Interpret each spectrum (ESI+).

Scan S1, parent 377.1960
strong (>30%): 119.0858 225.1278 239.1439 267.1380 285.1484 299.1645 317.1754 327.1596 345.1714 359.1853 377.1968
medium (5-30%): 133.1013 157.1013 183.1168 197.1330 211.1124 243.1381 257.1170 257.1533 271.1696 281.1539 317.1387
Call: Likely formula C21H28O6 ([M+H]+, ion C21H29O6+). Observed at 8.9 min.
Peaks: 377.1968: precursor; 359.1853: C21H27O5+ (H2O lost); 327.1596: C20H23O4+ (CH6O2 lost); 317.1754: C19H25O4+ (C2H4O2 lost); 317.1387: C18H21O5+ (C3H8O lost); 299.1645: C19H23O3+ (C2H6O3 lost); 285.1484: C18H21O3+ (C3H8O3 lost); 281.1539: C19H21O2+ (C2H8O4 lost); 271.1696: C18H23O2+; 267.1380: C18H19O2+; 257.1533: C17H21O2+; 257.1170: C16H17O3+; 243.1381: C16H19O2+; 239.1439: C17H19O+; 225.1278: C16H17O+; 211.1124: C15H15O+; 197.1330: C15H17+; 183.1168: C14H15+; 157.1013: C12H13+; 133.1013: C10H13+; 119.0858: C9H11+

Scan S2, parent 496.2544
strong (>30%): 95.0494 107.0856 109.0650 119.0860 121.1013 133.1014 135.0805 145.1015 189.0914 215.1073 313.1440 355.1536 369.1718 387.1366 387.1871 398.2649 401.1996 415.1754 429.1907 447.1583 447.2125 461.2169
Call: Tentative composition C25H38NO9+. Observed at 8.9 min.
Peaks: 461.2169: C25H33O8+ (H2O + NH3 lost); 429.1907: C24H29O7+ (CH9NO2 lost); 415.1754: C23H27O7+ (C2H11NO2 lost); 215.1073: C14H15O2+; 189.0914: C12H13O2+; 145.1015: C11H13+; 135.0805: C9H11O+; 133.1014: C10H13+; 121.1013: C9H13+; 119.0860: C9H11+; 109.0650: C7H9O+; 107.0856: C8H11+; 95.0494: C6H7O+

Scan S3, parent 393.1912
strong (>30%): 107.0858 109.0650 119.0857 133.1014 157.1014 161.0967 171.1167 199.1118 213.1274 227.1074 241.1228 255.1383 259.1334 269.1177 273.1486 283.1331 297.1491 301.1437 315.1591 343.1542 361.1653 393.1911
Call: Likely formula C21H28O7 ([M+H]+, ion C21H29O7+). Observed at 8.9 min.
Peaks: 393.1911: precursor; 361.1653: C20H25O6+ (CH4O lost); 343.1542: C20H23O5+ (CH6O2 lost); 315.1591: C19H23O4+ (C2H6O3 lost); 301.1437: C18H21O4+ (C3H8O3 lost); 297.1491: C19H21O3+ (C2H8O4 lost); 283.1331: C18H19O3+; 273.1486: C17H21O3+; 259.1334: C16H19O3+; 255.1383: C17H19O2+; 241.1228: C16H17O2+; 227.1074: C15H15O2+; 213.1274: C15H17O+; 199.1118: C14H15O+; 171.1167: C13H15+; 161.0967: C11H13O+; 157.1014: C12H13+; 133.1014: C10H13+; 119.0857: C9H11+; 109.0650: C7H9O+; 107.0858: C8H11+

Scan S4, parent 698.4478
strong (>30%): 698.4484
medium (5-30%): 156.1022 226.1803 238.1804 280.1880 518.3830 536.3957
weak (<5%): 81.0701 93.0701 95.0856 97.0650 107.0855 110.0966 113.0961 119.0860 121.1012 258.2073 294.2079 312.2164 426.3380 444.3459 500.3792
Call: Tentative composition C37H64NO11+. A better scan would help confirm this. Observed at 8.9 min.
Peaks: 698.4484: precursor; 536.3957: C31H54NO6+; 518.3830: C31H52NO5+; 426.3380: C28H44NO2+; 312.2164: C17H30NO4+; 258.2073: C14H28NO3+; 238.1804: C14H24NO2+; 226.1803: C13H24NO2+; 156.1022: C8H14NO2+; 121.1012: C9H13+; 119.0860: C9H11+; 113.0961: C7H13O+; 110.0966: C7H12N+; 107.0855: C8H11+; 97.0650: C6H9O+; 95.0856: C7H11+; 93.0701: C7H9+; 81.0701: C6H9+

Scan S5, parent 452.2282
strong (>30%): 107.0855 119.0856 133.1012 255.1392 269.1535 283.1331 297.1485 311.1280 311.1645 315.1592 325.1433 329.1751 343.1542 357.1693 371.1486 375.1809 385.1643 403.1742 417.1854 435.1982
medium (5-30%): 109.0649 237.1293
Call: Likely formula C23H30O8 ([M+NH4]+, ion C23H34NO8+). Observed at 9.0 min.
Peaks: 385.1643: C22H25O6+ (CH9NO2 lost); 375.1809: C21H27O6+ (C2H7NO2 lost); 371.1486: C21H23O6+ (C2H11NO2 lost); 357.1693: C21H25O5+ (C2H9NO3 lost); 343.1542: C20H23O5+; 329.1751: C20H25O4+; 325.1433: C20H21O4+; 315.1592: C19H23O4+; 311.1645: C20H23O3+; 269.1535: C18H21O2+; 133.1012: C10H13+; 119.0856: C9H11+; 109.0649: C7H9O+; 107.0855: C8H11+

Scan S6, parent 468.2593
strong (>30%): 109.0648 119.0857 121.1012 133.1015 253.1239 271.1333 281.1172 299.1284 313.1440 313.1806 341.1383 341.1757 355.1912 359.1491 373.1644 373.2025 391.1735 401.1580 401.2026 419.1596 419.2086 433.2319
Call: Ion formula C24H38NO8+; adduct and structure open. A better scan would help confirm this. Observed at 9.0 min.

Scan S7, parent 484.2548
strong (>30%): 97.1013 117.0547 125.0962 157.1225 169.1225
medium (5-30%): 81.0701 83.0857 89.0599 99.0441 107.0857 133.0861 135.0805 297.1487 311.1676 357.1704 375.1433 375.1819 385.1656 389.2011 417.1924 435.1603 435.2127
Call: Tentative composition C24H38NO9+. Observed at 9.0 min.
Peaks: 417.1924: C23H29O7+ (CH9NO2 lost); 385.1656: C22H25O6+ (C2H13NO3 lost); 357.1704: C21H25O5+; 169.1225: C10H17O2+; 157.1225: C9H17O2+; 135.0805: C9H11O+; 133.0861: C6H13O3+; 125.0962: C8H13O+; 117.0547: C5H9O3+; 107.0857: C8H11+; 99.0441: C5H7O2+; 97.1013: C7H13+; 89.0599: C4H9O2+; 83.0857: C6H11+; 81.0701: C6H9+

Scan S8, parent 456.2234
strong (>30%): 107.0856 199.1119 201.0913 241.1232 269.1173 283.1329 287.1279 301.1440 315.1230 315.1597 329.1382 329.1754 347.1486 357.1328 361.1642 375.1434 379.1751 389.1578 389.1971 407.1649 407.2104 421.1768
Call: Likely formula C22H30O9 ([M+NH4]+, ion C22H34NO9+). Observed at 9.0 min.
Peaks: 379.1751: C20H27O7+ (C2H7NO2 lost); 375.1434: C20H23O7+ (C2H11NO2 lost); 361.1642: C20H25O6+ (C2H9NO3 lost); 357.1328: C20H21O6+ (C2H13NO3 lost); 347.1486: C19H23O6+; 329.1754: C20H25O4+; 329.1382: C19H21O5+; 315.1597: C19H23O4+; 241.1232: C16H17O2+; 201.0913: C13H13O2+; 199.1119: C14H15O+; 107.0856: C8H11+

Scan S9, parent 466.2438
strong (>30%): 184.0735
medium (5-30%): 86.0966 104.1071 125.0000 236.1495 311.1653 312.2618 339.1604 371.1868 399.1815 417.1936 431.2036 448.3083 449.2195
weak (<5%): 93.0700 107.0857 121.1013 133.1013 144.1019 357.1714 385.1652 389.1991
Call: Small ions: 104.1071 C5H14NO+, 86.0966 C5H12N+. No confident formula. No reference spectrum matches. Observed at 9.1 min.

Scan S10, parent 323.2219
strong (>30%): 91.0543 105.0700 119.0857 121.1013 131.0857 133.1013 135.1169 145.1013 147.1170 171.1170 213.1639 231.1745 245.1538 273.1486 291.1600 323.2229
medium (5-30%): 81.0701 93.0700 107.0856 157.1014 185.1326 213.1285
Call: Tentatively the lipid MG 16:4 (C19H30O4, [M+H]+). Observed at 9.1 min.
Peaks: 323.2229: precursor; 245.1538: C16H21O2+ (C3H10O2 lost); 231.1745: C16H23O+ (C3H8O3 lost); 213.1639: C16H21+; 171.1170: C13H15+; 157.1014: C12H13+; 147.1170: C11H15+; 145.1013: C11H13+; 135.1169: C10H15+; 133.1013: C10H13+; 131.0857: C10H11+; 121.1013: C9H13+; 119.0857: C9H11+; 107.0856: C8H11+; 105.0700: C8H9+; 93.0700: C7H9+; 91.0543: C7H7+; 81.0701: C6H9+

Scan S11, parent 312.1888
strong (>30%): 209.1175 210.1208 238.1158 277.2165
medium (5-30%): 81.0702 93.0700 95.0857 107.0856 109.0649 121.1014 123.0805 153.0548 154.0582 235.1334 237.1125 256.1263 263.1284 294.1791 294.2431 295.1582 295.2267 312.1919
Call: Tentative composition C17H27O5+. What was isolated is the M+1 isotope of that ion. Observed at 9.1 min.

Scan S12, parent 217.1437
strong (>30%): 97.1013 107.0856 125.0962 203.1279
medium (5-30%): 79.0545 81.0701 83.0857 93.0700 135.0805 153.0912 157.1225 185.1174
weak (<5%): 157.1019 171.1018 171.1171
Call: [M+H]+ of C11H20O4, probably Dimethyl azelate, COC(=O)CCCCCCCC(=O)OC. Class: Fatty Acyls. Observed at 9.2 min.
Peaks: 203.1279: C10H19O4+ (CH2 lost); 185.1174: C10H17O3+ (CH4O lost); 171.1018: C9H15O3+ (C2H6O lost); 157.1225: C9H17O2+ from *CCCCCCCC(=O)OC; 153.0912: C9H13O2+ (C2H8O2 lost); 135.0805: C9H11O+ (C2H10O3 lost); 125.0962: C8H13O+ (C3H8O3 lost); 107.0856: C8H11+; 97.1013: C7H13+; 93.0700: C7H9+; 83.0857: C6H11+; 81.0701: C6H9+; 79.0545: C6H7+
Ranked candidates for C11H20O4 [M+H]+: Dimethyl azelate, COC(=O)CCCCCCCC(=O)OC (0.71); 10-Methoxy-10-oxodecanoic acid, COC(=O)CCCCCCCCC(=O)O (0.04); not listed (0.25)

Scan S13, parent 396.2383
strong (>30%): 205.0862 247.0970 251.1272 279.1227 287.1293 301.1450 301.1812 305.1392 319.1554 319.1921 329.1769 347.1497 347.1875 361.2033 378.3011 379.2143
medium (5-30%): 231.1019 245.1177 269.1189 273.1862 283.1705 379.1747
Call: Ion formula C21H34NO6+; adduct and structure open. A better scan would help confirm this. Observed at 9.2 min.

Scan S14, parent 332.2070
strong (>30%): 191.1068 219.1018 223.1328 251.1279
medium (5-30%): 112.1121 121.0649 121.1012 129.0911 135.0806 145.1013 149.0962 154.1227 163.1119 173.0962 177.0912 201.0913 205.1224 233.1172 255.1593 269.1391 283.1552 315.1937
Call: Likely formula C16H26O6 ([M+NH4]+, ion C16H30NO6+). Observed at 9.3 min.
Peaks: 283.1552: C15H23O5+ (CH7NO lost); 269.1391: C14H21O5+ (C2H9NO lost); 255.1593: C14H23O4+ (C2H7NO2 lost); 251.1279: C14H19O4+ (C2H11NO2 lost); 233.1172: C14H17O3+ (C2H13NO3 lost); 223.1328: C13H19O3+; 219.1018: C13H15O3+; 205.1224: C13H17O2+; 201.0913: C13H13O2+; 177.0912: C11H13O2+; 173.0962: C12H13O+; 163.1119: C11H15O+; 154.1227: C9H16NO+; 149.0962: C10H13O+; 145.1013: C11H13+; 135.0806: C9H11O+; 129.0911: C7H13O2+; 121.1012: C9H13+; 121.0649: C8H9O+

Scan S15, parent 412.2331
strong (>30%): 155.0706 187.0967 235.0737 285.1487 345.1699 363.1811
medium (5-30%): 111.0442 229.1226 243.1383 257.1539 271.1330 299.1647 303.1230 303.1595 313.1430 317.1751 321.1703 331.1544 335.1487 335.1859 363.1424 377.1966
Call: Likely formula C21H30O7 ([M+NH4]+, ion C21H34NO7+). Observed at 9.3 min.
Peaks: 377.1966: C21H29O6+ (H2O + NH3 lost); 363.1811: C20H27O6+ (CH7NO lost); 345.1699: C20H25O5+ (CH9NO2 lost); 335.1859: C19H27O5+ (C2H7NO2 lost); 335.1487: C18H23O6+ (C3H11NO lost); 331.1544: C19H23O5+ (C2H11NO2 lost); 321.1703: C18H25O5+ (C3H9NO2 lost); 317.1751: C19H25O4+ (C2H9NO3 lost); 313.1430: C19H21O4+ (C2H13NO3 lost); 303.1595: C18H23O4+; 299.1647: C19H23O3+; 285.1487: C18H21O3+; 187.0967: C9H15O4+; 155.0706: C8H11O3+; 111.0442: C6H7O2+

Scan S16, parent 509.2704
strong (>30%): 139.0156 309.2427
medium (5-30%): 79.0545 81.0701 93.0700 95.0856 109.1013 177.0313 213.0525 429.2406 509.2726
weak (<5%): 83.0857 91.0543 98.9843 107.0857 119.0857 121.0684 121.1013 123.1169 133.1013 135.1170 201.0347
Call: Small ions: 109.1013 C8H13+, 95.0856 C7H11+, 93.0700 C7H9+, 81.0701 C6H9+, 79.0545 C6H7+. No confident formula. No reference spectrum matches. Observed at 9.3 min.

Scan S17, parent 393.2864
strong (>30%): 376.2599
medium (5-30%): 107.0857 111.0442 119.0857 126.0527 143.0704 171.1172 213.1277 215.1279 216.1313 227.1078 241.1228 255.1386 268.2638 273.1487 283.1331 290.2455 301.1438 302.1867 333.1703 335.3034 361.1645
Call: Tentative composition C21H37N4O3+. Another ion of the same compound would help confirm this. Observed at 9.4 min.
Peaks: 376.2599: C21H34N3O3+ (NH3 lost); 268.2638: C17H34NO+; 213.1277: C15H17O+; 171.1172: C13H15+; 143.0704: C7H11O3+; 119.0857: C9H11+; 111.0442: C6H7O2+; 107.0857: C8H11+

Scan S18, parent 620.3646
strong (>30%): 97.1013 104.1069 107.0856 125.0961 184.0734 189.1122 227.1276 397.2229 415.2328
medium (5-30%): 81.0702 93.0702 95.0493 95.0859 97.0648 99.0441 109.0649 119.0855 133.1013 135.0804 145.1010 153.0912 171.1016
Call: Tentative formulas, best first: C30H54NO12+ (100% of fragment height). Assuming C30H54NO12+: main product ions: 415.2328 C21H35O8+, 397.2229 C21H33O7+, 227.1276 C12H19O4+, 189.1122 C9H17O4+, 171.1016 C9H15O3+, 153.0912 C9H13O2+, 145.1010 C11H13+, 135.0804 C9H11O+, 133.1013 C10H13+, 125.0961 C8H13O+, 119.0855 C9H11+, 109.0649 C7H9O+, 107.0856 C8H11+, 99.0441 C5H7O2+, 97.1013 C7H13+, 97.0648 C6H9O+, 95.0859 C7H11+, 95.0493 C6H7O+, 93.0702 C7H9+, 81.0702 C6H9+. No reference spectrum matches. Observed at 9.5 min.

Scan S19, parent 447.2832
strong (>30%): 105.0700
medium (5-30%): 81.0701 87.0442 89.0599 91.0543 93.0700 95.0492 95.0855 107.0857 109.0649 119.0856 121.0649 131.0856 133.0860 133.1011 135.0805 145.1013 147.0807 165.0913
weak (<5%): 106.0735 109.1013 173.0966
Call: Small ions: 165.0913 C10H13O2+, 145.1013 C11H13+, 135.0805 C9H11O+, 133.1011 C10H13+, 133.0860 C6H13O3+, 131.0856 C10H11+, 121.0649 C8H9O+, 119.0856 C9H11+, 109.0649 C7H9O+, 107.0857 C8H11+, 105.0700 C8H9+, 95.0855 C7H11+, 95.0492 C6H7O+, 93.0700 C7H9+, 91.0543 C7H7+, 89.0599 C4H9O2+, 87.0442 C4H7O2+, 81.0701 C6H9+. No confident formula. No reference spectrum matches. Observed at 9.5 min.

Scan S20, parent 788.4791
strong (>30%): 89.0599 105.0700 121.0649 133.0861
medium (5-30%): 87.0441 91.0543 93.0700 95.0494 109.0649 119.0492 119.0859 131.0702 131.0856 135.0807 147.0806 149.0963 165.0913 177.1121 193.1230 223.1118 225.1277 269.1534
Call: Likely formula C40H66O14 ([M+NH4]+, ion C40H70NO14+). Observed at 9.5 min.
Peaks: 269.1534: C18H21O2+; 225.1277: C16H17O+; 223.1118: C16H15O+; 193.1230: C12H17O2+; 177.1121: C8H17O4+; 165.0913: C10H13O2+; 149.0963: C10H13O+; 147.0806: C10H11O+; 135.0807: C9H11O+; 133.0861: C6H13O3+; 131.0856: C10H11+; 131.0702: C6H11O3+; 121.0649: C8H9O+; 119.0859: C9H11+; 119.0492: C8H7O+; 109.0649: C7H9O+; 105.0700: C8H9+; 95.0494: C6H7O+; 93.0700: C7H9+; 91.0543: C7H7+; 89.0599: C4H9O2+; 87.0441: C4H7O2+

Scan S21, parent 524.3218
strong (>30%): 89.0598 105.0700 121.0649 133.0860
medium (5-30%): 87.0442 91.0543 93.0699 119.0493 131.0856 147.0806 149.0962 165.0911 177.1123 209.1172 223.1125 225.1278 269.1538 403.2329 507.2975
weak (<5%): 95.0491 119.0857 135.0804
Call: Tentative composition C28H46NO8+. Observed at 9.6 min.
Peaks: 403.2329: C20H35O8+; 269.1538: C18H21O2+; 225.1278: C16H17O+; 223.1125: C16H15O+; 209.1172: C12H17O3+; 165.0911: C10H13O2+; 149.0962: C10H13O+; 147.0806: C10H11O+; 131.0856: C10H11+; 121.0649: C8H9O+; 119.0857: C9H11+; 119.0493: C8H7O+; 105.0700: C8H9+; 95.0491: C6H7O+; 93.0699: C7H9+; 91.0543: C7H7+; 87.0442: C4H7O2+

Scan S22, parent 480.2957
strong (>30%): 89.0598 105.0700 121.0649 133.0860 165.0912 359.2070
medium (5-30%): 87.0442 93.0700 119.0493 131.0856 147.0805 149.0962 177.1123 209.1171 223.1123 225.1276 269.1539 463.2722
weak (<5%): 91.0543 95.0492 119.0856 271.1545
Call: Likely formula C26H38O7 ([M+NH4]+, ion C26H42NO7+). Observed at 9.6 min.
Peaks: 359.2070: C18H31O7+; 225.1276: C16H17O+; 223.1123: C16H15O+; 209.1171: C12H17O3+; 165.0912: C10H13O2+; 149.0962: C10H13O+; 147.0805: C10H11O+; 131.0856: C10H11+; 121.0649: C8H9O+; 119.0856: C9H11+; 119.0493: C8H7O+; 105.0700: C8H9+; 93.0700: C7H9+; 91.0543: C7H7+; 87.0442: C4H7O2+

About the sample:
Source given for the study: Ocean Environmental Samples
Acquired on: Q Exactive
Method: Q Exactive
Study: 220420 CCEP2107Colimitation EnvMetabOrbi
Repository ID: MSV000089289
